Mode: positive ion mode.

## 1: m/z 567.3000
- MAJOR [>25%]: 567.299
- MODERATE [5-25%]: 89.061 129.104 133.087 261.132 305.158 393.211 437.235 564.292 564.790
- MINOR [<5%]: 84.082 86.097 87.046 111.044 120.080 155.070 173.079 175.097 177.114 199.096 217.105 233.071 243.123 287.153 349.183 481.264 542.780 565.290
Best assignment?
Fragments with one fitting formula: 133.087 C6H13O3+, 89.061 C4H9O2+, 86.097 C5H12N+, 84.082 C5H10N+. No formula scored well. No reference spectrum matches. RT 3.8 min.

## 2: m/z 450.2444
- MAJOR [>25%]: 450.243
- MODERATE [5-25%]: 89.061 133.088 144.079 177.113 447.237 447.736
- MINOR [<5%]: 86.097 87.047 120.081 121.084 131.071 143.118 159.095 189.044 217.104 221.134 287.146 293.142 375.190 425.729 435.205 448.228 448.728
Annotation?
Fragments with one fitting formula: 133.088 C6H13O3+, 120.081 C8H10N+, 89.061 C4H9O2+, 86.097 C5H12N+. No formula scored well. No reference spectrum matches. RT 3.8 min.

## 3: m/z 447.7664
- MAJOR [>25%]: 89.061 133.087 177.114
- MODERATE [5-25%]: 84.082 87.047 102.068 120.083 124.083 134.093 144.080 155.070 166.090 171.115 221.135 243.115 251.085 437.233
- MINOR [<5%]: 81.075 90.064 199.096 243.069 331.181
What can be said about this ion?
Fragments with one fitting formula: 133.087 C6H13O3+, 89.061 C4H9O2+, 84.082 C5H10N+. No formula scored well. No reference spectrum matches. RT 3.8 min.

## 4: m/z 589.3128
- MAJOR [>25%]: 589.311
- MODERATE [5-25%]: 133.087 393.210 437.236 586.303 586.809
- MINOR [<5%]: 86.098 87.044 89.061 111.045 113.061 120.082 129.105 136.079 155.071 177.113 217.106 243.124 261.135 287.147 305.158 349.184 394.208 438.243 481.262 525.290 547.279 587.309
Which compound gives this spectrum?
Fragments with one fitting formula: 133.087 C6H13O3+, 120.082 C8H10N+, 113.061 C6H9O2+, 111.045 C6H7O2+, 87.044 C4H7O2+. No formula scored well. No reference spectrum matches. RT 3.8 min.

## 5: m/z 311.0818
- MAJOR [>25%]: 108.046 [C6H6NO+] 156.013 [C6H6NO2S+ (piece *S(=O)(=O)c1ccc(N)cc1)] 156.078 [C6H10N3O2+ (piece *Nc1cc(OC)nc(OC)n1)]
- MODERATE [5-25%]: 92.051 [C6H6N+ (piece *c1ccc(N)cc1)] 154.062 [C6H8N3O2+ (piece *Nc1cc(OC)nc(OC)n1)] 155.070 157.080 173.060 218.024 [C6H8N3O4S+ (piece *S(=O)(=O)Nc1cc(OC)nc(OC)n1)] 245.105 [C12H13N4O2+ (H2O2S lost)] 311.081 [C12H15N4O4S+ precursor]
- MINOR [<5%]: 109.050 127.051 141.055 157.014 230.082
What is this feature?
[M+H]+ of C12H14N4O4S, probably Sulfadimethoxine, COc1cc(NS(=O)(=O)c2ccc(N)cc2)nc(OC)n1. RT 3.8 min.
Structure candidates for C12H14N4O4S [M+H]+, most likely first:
Sulfadimethoxine, COc1cc(NS(=O)(=O)c2ccc(N)cc2)nc(OC)n1: 0.79
sulphamoprine, COc1cc(OC)nc(NS(=O)(=O)c2ccc(N)cc2)n1: 0.09
Sulfadoxine, COc1ncnc(NS(=O)(=O)c2ccc(N)cc2)c1OC: 0.05
something else: 0.07

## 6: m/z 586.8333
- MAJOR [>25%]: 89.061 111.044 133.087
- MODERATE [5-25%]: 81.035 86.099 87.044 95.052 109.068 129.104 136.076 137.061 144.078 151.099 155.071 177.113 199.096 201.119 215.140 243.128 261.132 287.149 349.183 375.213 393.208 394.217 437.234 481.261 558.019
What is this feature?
Fragments with one fitting formula: 133.087 C6H13O3+, 129.104 C6H13N2O+, 89.061 C4H9O2+, 81.035 C5H5O+. No formula scored well. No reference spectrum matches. RT 3.8 min.

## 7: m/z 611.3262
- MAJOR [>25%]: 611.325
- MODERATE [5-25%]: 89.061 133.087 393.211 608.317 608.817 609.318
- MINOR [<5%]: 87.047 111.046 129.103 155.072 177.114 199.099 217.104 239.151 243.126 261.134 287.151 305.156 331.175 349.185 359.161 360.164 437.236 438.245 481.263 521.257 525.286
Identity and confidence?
Fragments with one fitting formula: 133.087 C6H13O3+, 111.046 C6H7O2+, 89.061 C4H9O2+. No formula scored well. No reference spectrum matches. RT 3.9 min.

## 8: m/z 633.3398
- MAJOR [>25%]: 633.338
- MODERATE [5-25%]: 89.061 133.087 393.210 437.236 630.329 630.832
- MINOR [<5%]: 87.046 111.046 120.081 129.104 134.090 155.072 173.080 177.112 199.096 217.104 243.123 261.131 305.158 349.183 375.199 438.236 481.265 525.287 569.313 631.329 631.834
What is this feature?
Fragments with one fitting formula: 133.087 C6H13O3+, 129.104 C6H13N2O+, 120.081 C8H10N+. No formula scored well. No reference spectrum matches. RT 3.9 min.

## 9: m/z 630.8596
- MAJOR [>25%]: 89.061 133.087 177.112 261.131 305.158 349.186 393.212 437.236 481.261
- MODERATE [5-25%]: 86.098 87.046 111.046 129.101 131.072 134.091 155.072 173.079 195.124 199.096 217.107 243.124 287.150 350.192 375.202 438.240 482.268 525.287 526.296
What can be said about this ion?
Fragments with one fitting formula: 155.072 C8H11O3+, 133.087 C6H13O3+, 131.072 C6H11O3+, 89.061 C4H9O2+, 86.098 C5H12N+. No formula scored well. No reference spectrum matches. RT 3.9 min.

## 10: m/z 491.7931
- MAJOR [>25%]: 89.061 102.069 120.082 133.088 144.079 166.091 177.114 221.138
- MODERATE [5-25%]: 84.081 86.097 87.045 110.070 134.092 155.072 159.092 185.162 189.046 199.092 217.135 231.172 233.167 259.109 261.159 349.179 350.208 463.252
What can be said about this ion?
Fragments with one fitting formula: 155.072 C8H11O3+, 133.088 C6H13O3+, 120.082 C8H10N+, 87.045 C4H7O2+, 86.097 C5H12N+, 84.081 C5H10N+. No formula scored well. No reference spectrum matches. RT 3.9 min.

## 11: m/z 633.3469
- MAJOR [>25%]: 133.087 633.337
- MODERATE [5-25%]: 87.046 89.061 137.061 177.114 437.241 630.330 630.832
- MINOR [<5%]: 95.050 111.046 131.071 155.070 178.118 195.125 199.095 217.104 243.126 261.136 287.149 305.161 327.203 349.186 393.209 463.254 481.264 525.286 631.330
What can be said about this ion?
Fragments with one fitting formula: 133.087 C6H13O3+, 95.050 C6H7O+. No formula scored well. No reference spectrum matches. RT 3.9 min.

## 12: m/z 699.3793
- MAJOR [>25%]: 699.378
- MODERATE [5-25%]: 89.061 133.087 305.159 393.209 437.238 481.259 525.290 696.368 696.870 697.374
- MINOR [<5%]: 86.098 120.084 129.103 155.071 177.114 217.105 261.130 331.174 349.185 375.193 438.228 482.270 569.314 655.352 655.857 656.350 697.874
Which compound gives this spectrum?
Fragments with one fitting formula: 133.087 C6H13O3+, 86.098 C5H12N+. No formula scored well. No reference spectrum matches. RT 4.0 min.

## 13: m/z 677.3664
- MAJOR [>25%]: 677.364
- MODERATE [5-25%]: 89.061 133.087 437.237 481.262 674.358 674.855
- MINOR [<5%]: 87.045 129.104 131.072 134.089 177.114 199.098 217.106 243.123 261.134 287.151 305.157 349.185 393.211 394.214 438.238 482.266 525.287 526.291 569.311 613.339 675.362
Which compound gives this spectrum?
Fragments with one fitting formula: 133.087 C6H13O3+, 131.072 C6H11O3+, 89.061 C4H9O2+, 87.045 C4H7O2+. No formula scored well. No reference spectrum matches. RT 4.0 min.

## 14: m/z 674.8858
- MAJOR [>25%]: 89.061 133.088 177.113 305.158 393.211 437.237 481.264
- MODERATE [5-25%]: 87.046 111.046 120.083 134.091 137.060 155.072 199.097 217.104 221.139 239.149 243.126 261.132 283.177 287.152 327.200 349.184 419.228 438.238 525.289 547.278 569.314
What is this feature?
Fragments with one fitting formula: 155.072 C8H11O3+, 133.088 C6H13O3+. No formula scored well. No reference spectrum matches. RT 4.0 min.

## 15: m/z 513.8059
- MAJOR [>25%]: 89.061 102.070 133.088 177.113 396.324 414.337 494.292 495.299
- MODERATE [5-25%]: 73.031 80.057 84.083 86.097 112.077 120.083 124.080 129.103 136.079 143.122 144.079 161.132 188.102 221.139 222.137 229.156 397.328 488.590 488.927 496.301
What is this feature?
Fragments with one fitting formula: 133.088 C6H13O3+, 112.077 C6H10NO+, 89.061 C4H9O2+, 86.097 C5H12N+. No formula scored well. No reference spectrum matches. RT 4.0 min.

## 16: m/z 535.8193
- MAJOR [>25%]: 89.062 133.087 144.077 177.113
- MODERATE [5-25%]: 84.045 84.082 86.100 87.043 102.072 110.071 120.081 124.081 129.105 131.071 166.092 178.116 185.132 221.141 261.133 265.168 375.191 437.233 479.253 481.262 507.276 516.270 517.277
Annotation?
Fragments with one fitting formula: 144.077 C5H10N3O2+, 133.087 C6H13O3+, 110.071 C5H8N3+, 84.082 C5H10N+, 84.045 C4H6NO+. No formula scored well. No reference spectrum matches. RT 4.0 min.

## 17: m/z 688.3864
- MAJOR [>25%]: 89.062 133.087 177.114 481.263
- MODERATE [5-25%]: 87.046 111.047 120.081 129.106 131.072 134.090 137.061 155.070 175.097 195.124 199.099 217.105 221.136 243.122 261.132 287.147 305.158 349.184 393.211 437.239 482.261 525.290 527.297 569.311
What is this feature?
Fragments with one fitting formula: 133.087 C6H13O3+, 131.072 C6H11O3+, 120.081 C8H10N+. No formula scored well. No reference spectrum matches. RT 4.0 min.

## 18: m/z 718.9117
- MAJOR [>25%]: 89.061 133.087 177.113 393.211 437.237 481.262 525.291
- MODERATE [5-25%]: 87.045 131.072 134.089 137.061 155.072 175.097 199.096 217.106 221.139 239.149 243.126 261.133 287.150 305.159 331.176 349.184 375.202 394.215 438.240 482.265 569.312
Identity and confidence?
Fragments with one fitting formula: 155.072 C8H11O3+, 133.087 C6H13O3+, 131.072 C6H11O3+, 89.061 C4H9O2+, 87.045 C4H7O2+. No formula scored well. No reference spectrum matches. RT 4.0 min.

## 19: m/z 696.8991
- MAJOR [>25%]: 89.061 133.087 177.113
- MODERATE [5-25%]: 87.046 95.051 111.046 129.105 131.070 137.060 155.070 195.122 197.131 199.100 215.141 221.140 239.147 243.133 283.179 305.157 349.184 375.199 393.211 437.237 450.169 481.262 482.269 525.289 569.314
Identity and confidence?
Fragments with one fitting formula: 95.051 C6H7O+, 87.046 C4H7O2+. No formula scored well. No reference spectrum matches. RT 4.0 min.

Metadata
Sample origin: Homo sapiens
Acquired on: maXis
Study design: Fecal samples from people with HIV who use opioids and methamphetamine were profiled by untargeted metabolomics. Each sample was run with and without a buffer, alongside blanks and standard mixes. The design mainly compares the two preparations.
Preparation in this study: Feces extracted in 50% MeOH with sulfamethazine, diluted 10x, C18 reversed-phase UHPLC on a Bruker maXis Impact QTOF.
Extract: 50% methanol
Method: C18 RP-UHPLC, Bruker maXis Impact
Material: feces
Clinical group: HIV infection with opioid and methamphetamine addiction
Treatment: with buffer
Project: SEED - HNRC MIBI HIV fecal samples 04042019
Tags: CMI, SEED, HIV, fecal, Human
Repository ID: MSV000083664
